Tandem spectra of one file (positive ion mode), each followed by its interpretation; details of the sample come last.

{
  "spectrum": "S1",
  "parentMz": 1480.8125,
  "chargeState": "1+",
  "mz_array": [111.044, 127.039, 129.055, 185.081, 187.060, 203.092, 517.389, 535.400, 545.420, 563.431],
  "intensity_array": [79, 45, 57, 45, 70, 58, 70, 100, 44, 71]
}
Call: Low-mass fragments fit 129.055 C6H9O3+, 127.039 C6H7O3+, 111.044 C6H7O2+. No formula scored well. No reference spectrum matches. RT = 6.8 min

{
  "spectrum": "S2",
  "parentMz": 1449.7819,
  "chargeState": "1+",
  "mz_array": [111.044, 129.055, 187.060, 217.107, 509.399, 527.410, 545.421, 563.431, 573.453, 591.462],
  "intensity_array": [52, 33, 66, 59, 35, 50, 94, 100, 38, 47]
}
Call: Low-mass fragments fit 129.055 C6H9O3+, 111.044 C6H7O2+. No formula scored well. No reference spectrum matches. RT = 6.9 min

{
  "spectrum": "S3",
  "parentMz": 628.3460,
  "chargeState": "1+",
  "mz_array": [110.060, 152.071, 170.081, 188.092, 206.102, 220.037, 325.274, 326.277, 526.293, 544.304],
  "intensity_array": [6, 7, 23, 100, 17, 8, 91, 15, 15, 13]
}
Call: Likely formula C28H54NO12P ([M+H]+, ion C28H55NO12P+). Class: Glycerophospholipids. Confidence 0.85. RT = 6.9 min.
Peak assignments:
110.060 C6H8NO+
152.071 C8H10NO2+
170.081 C8H12NO3+
188.092 C8H14NO4+
206.102 C8H16NO5+
220.037 C7H11NO5P+
325.274 C20H37O3+
526.293 C27H45NO7P+
544.304 C27H47NO8P+ (CH8O4 lost)

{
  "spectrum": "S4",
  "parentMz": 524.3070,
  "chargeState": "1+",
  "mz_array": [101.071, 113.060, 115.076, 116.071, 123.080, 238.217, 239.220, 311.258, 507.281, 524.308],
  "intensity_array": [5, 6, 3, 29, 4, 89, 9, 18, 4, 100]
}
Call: Ion formula probably C24H46NO11+. Confidence 0.58. RT = 7.0 min.
Peak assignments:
113.060 C6H9O2+
116.071 C5H10NO2+
123.080 C8H11O+
238.217 C15H28NO+
311.258 C19H35O3+
507.281 C24H43O11+ (NH3 lost)
524.308 precursor

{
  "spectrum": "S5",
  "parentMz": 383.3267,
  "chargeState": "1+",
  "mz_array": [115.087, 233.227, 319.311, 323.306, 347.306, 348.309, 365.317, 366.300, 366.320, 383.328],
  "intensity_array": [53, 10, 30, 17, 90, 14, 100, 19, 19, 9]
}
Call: Likely the lipid FA 17:1 amide of ornithine (C22H42N2O3, [M+H]+). Confidence 0.71. RT = 7.0 min.
Peak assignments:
115.087 C5H11N2O+
233.227 C17H29+
319.311 C21H39N2+ (CH2O2 + H2O lost)
323.306 C20H39N2O+ (C2H4O2 lost)
347.306 C22H39N2O+ (2 H2O lost)
365.317 C22H41N2O2+ (H2O lost)
366.300 C22H40NO3+ (NH3 lost)
383.328 precursor

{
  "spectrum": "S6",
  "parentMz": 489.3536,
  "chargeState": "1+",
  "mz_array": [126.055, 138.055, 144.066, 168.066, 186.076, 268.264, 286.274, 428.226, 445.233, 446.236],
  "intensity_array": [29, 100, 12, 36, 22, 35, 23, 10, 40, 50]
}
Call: Precursor loses C8H13NO5 to 286.274. Low-mass fragments fit 168.066 C8H10NO3+, 144.066 C6H10NO3+, 138.055 C7H8NO2+, 126.055 C6H8NO2+. No formula scored well. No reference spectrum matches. RT = 7.1 min

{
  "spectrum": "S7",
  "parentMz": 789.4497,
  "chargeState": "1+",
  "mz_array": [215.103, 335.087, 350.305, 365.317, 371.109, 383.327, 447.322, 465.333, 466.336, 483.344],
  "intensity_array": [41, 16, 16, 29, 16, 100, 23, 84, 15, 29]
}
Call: No formula scored well. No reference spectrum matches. RT = 7.1 min

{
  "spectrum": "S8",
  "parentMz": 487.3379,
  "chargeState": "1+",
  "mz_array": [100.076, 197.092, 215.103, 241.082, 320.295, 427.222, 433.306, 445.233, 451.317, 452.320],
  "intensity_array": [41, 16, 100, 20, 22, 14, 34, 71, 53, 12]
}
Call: Likely formula C25H46N2O7 ([M+H]+, ion C25H47N2O7+). Confidence 0.85. RT = 7.2 min.
Peak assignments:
100.076 C5H10NO+
197.092 C9H13N2O3+
215.103 C9H15N2O4+
241.082 C10H13N2O5+
320.295 C21H38NO+
433.306 C25H41N2O4+ (3 H2O lost)
451.317 C25H43N2O5+ (2 H2O lost)

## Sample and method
Source: Chryseobacterium sp. YR485
Instrument: Q Exactive
Study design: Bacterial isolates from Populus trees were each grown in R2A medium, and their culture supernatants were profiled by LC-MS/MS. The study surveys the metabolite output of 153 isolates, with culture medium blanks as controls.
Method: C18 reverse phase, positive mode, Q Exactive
Medium: R2A
Material: culture supernatant
Strain: Chryseobacterium sp. YR485
Extract: methanol-water (1:1)
Title: Populus trees 153 microbial isolates
